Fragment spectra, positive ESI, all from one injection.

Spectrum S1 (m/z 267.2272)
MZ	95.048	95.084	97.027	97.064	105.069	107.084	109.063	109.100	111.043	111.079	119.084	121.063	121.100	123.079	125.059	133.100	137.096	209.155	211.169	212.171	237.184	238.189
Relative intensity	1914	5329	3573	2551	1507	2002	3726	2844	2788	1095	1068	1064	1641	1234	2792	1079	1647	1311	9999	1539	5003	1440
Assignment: Ranked ion formulas (unconfirmed): C17H31O2+, score 0.36. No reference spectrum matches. It comes off at 10.3 min.

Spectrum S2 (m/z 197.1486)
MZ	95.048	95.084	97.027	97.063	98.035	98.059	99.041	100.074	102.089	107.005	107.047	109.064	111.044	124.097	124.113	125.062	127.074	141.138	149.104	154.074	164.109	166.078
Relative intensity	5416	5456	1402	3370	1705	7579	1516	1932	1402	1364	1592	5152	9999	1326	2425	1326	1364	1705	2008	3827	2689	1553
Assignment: No formula scored well. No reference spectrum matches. It comes off at 9.6 min.

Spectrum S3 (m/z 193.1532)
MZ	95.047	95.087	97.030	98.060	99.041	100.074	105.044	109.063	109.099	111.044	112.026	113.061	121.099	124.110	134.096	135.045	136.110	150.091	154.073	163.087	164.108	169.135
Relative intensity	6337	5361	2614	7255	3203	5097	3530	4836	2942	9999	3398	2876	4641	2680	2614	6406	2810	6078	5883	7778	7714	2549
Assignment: No formula scored well. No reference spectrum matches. It comes off at 9.6 min.

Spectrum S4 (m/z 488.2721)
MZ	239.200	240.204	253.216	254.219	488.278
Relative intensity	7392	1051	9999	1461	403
assignment	C15H27O2+	-	C16H29O2+	-	-
Assignment: C22H44NNaO7P+; most likely C22H44NO7P as [M+Na]+. No structure assigned. This scan alone may not settle the call. It comes off at 9.9 min.

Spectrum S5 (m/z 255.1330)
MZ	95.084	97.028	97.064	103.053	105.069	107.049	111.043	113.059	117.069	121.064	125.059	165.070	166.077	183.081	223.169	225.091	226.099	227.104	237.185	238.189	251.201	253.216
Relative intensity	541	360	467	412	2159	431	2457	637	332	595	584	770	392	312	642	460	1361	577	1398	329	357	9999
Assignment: Tentative composition C17H19O2+. This spectrum alone may not be enough to confirm it. Much of the strong signal is not assigned to this ion. It comes off at 10.1 min.

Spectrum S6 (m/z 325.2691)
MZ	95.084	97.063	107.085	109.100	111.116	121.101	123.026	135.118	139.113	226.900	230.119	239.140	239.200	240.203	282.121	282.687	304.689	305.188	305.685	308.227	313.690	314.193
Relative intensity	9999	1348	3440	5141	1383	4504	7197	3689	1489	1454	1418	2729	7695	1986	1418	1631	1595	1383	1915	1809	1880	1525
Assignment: Fragments with one fitting formula: 135.118 C10H15+, 121.101 C9H13+, 111.116 C8H15+. No formula scored well. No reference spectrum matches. It comes off at 10.2 min.

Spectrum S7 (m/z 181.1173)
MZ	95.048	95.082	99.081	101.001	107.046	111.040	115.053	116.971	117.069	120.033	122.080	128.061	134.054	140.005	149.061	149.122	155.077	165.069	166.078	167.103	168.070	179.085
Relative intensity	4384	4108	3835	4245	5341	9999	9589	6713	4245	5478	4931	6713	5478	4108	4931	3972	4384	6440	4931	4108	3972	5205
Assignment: Fragments with one fitting formula: 122.080 C4H12NO3+. No formula scored well. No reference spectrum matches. It comes off at 9.0 min.

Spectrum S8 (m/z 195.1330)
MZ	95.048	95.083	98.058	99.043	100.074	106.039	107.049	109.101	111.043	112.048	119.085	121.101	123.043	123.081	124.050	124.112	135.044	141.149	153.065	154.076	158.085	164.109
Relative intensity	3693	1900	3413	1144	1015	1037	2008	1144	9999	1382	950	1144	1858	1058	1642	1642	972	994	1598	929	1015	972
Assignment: No formula scored well. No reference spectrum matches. It comes off at 9.5 min.

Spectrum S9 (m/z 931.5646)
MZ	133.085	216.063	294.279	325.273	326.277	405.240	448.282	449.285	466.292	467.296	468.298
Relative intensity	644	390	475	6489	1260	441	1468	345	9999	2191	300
assignment	C6H13O3+	-	C19H36NO+	-	-	-	-	-	-	-	-
Assignment: Tentative composition C44H89N2O14P2+. Class: Glycerophospholipids. It comes off at 10.5 min.

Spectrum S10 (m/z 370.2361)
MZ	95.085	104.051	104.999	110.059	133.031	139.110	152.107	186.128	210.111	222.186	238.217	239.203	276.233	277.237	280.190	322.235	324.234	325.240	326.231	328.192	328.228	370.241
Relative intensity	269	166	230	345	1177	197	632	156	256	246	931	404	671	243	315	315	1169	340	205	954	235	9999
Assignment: Neutral losses: C2H2O to 328.228, C3H6 to 328.192, CH2O2 to 324.234, CH4S to 322.235. Ranked ion formulas (unconfirmed): C20H36NO3S+, score 0.32. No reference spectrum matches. It comes off at 9.4 min.

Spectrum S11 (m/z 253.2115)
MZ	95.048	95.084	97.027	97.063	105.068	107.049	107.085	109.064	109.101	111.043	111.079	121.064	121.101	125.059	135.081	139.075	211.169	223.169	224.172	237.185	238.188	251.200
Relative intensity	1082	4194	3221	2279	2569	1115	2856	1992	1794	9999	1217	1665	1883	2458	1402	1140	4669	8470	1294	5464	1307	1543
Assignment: No formula scored well. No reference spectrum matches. It comes off at 9.8 min.

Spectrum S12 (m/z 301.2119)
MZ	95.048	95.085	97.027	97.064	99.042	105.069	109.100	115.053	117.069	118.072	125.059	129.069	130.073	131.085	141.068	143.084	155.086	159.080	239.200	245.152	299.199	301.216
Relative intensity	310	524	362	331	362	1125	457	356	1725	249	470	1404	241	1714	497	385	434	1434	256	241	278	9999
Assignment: Neutral losses: C4H8 to 245.152. Ranked ion formulas (unconfirmed): C20H29O2+, score 0.33. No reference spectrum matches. It comes off at 10.0 min.

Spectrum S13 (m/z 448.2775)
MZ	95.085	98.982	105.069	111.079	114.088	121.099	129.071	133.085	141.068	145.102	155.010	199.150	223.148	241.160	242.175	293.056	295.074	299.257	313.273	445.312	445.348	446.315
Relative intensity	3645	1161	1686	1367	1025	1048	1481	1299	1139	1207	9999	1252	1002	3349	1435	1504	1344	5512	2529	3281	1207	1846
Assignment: Ranked ion formulas (unconfirmed): C22H43NO6P+, score 0.18. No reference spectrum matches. It comes off at 10.5 min.

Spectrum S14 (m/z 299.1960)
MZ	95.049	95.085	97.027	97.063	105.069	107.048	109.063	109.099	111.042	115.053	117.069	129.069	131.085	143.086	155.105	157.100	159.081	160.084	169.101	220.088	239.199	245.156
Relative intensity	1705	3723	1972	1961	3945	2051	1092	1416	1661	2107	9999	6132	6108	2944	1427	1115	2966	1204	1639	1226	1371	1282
assignment	C6H7O+	C7H11+	C5H5O2+	C6H9O+	C8H9+	C7H7O+	C7H9O+	C8H13+	C6H7O2+	C9H7+	C9H9+	C10H9+	C10H11+	C11H11+	C9H15O2+	C12H13+	C11H11O+	-	C13H13+	-	-	-
Assignment: Tentative composition C20H27O2+. This scan alone may not settle the call. It comes off at 10.0 min.

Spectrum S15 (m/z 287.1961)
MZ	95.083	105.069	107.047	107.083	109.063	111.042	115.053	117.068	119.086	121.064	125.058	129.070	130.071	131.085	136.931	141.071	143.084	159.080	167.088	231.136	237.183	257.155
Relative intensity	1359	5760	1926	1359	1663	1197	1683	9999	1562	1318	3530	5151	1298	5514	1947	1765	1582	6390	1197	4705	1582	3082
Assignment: Neutral losses: C4H8 to 231.136. Ranked ion formulas (unconfirmed): C19H27O2+, score 0.65. Assuming C19H27O2+: fragment formulas: 257.155 C17H21O2+, 237.183 C15H25O2+, 231.136 C15H19O2+, 159.080 C11H11O+, 143.084 C11H11+, 131.085 C10H11+, 129.070 C10H9+, 125.058 C7H9O2+, 121.064 C8H9O+, 119.086 C9H11+, 117.068 C9H9+, 115.053 C9H7+, 111.042 C6H7O2+, 109.063 C7H9O+, 105.069 C8H9+, 95.083 C7H11+. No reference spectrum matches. It comes off at 9.4 min.

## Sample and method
Organism: Photorhabdus or Xenorhabdus
Instrument: impact
Preparation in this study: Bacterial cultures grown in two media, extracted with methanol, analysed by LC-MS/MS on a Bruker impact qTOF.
Sample: extract: methanol; method: Bruker impact qTOF LC-MS/MS; material: bacterial culture extract
Title: PhotoXeno Thai screen
